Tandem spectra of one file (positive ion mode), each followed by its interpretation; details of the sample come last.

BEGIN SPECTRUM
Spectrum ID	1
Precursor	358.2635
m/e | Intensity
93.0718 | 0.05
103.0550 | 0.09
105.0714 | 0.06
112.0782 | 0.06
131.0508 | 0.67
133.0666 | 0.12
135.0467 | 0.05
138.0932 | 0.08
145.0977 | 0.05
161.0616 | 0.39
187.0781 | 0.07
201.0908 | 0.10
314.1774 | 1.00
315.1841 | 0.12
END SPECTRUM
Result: Fragments with one fitting formula: 138.0932 C8H12NO+, 103.0550 C8H7+, 93.0718 C7H9+. Formula: undetermined. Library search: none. Retention 6.5 min.

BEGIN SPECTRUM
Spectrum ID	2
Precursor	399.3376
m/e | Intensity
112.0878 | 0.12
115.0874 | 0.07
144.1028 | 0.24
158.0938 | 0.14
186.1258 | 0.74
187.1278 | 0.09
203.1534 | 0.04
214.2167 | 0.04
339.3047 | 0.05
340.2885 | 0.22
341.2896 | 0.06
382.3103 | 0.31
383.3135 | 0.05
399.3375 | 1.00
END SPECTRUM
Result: Ion C21H43N4O3+, likely [M+H]+ of C21H42N4O3; structure open. Likely class: Carboxylic acids and derivatives. Retention 6.5 min.
Annotated peaks: 399.3375 C21H43N4O3+ precursor; 382.3103 C21H40N3O3+ (NH3 lost); 340.2885 C20H38NO3+ (CH5N3 lost); 339.3047 C20H39N2O2+ (CH4N2O lost); 214.2167 C13H28NO+; 203.1534 C13H19N2+; 158.0938 C6H12N3O2+; 144.1028 C7H14NO2+; 115.0874 C5H11N2O+; 112.0878 C5H10N3+
Ranked candidates for C21H42N4O3 [M+H]+: CCCCCCCCCCCCC(=O)NC(CCCN=C(N)N)C(=O)OCC (in silico) (19%); other (81%)

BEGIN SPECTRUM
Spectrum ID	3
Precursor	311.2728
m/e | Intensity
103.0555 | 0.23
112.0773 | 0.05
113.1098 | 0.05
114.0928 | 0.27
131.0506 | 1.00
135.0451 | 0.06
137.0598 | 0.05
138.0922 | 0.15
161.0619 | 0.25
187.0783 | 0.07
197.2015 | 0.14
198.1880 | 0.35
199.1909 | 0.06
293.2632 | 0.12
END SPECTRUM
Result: Neutral losses: H2O to 293.2632. Fragments with one fitting formula: 103.0555 C8H7+. Formula: undetermined. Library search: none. Retention 6.5 min.

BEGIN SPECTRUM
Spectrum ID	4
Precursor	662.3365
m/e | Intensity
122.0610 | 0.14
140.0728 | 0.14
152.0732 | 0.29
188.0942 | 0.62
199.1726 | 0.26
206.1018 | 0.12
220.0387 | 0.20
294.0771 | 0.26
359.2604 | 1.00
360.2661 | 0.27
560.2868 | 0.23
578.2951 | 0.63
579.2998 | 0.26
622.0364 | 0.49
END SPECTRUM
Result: Tentative composition C31H53NO12P+. Retention 6.4 min.
Annotated peaks: 359.2604 C23H35O3+; 206.1018 C8H16NO5+; 188.0942 C8H14NO4+; 122.0610 C7H8NO+
Ranked candidates for C31H52NO12P [M+H]+: CCC=CCC=CCC=CCC=CCC=CCCCC(=O)OCC(O)COP(=O)(O)OCCNCC1(O)OCC(O)C(O)C1O (in silico) (11%); CCC=CCC=CCC=CCC=CCC=CCCCC(=O)OC(CO)COP(=O)(O)OCCNCC1(O)OCC(O)C(O)C1O (in silico) (5%); other (84%)

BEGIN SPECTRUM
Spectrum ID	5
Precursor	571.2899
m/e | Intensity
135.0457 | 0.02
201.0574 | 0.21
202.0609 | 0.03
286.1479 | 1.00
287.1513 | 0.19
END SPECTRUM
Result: The ion at 286.1479 would be the monomer if this is a proton-bound dimer. Formula candidates: C25H48O12P+ (100% of fragment height). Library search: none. Retention 6.0 min.

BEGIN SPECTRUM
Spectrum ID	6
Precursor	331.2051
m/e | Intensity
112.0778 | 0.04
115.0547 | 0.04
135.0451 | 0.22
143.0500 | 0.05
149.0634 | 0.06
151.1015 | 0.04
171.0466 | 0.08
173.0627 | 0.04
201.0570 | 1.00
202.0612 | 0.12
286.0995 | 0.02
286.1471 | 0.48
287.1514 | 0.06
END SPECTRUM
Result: Ion C19H27N2O3+, likely [M+H]+ of C19H26N2O3; structure open. Likely class: Benzodioxoles. This scan alone may not settle the call. Retention 6.1 min.
Annotated peaks: 286.1471 C17H20NO3+ (C2H7N lost); 201.0570 C12H9O3+; 143.0500 C10H7O+; 135.0451 C8H7O2+

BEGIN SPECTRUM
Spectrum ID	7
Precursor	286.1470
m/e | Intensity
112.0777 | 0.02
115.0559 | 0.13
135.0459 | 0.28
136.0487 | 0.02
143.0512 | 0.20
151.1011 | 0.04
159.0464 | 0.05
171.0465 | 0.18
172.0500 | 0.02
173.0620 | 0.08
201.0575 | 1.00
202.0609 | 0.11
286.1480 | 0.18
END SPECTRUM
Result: Tentative composition C17H20NO3+. This scan alone may not settle the call. Retention 6.0 min.

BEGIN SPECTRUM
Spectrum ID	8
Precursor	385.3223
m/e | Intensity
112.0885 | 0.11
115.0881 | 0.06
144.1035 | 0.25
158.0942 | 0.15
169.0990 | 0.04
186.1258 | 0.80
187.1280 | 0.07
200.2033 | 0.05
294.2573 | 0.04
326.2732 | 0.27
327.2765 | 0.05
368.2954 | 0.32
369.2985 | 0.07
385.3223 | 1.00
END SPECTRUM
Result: [M+H]+ of C20H40N4O3; probably Ethyl lauroyl arginate, CCCCCCCCCCCC(=O)NC(CCCN=C(N)N)C(=O)OCC or a near isomer. Likely class: Carboxylic acids and derivatives. Retention 6.0 min.
Annotated peaks: 385.3223 C20H41N4O3+ precursor; 368.2954 C20H38N3O3+ (NH3 lost); 326.2732 C19H36NO3+ (CH5N3 lost); 294.2573 C17H32N3O+ (C3H9NO2 lost); 200.2033 C12H26NO+; 169.0990 C8H13N2O2+; 144.1035 C7H14NO2+; 115.0881 C5H11N2O+
Ranked candidates for C20H40N4O3 [M+H]+: Ethyl lauroyl arginate, CCCCCCCCCCCC(=O)NC(CCCN=C(N)N)C(=O)OCC (79%); other (21%)

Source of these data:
Source given for the study: food metagenome
Instrument: maXis
Method: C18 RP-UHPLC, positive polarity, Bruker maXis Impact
Extract: ethanol
Title: GFOP - Food - Plate5 meat
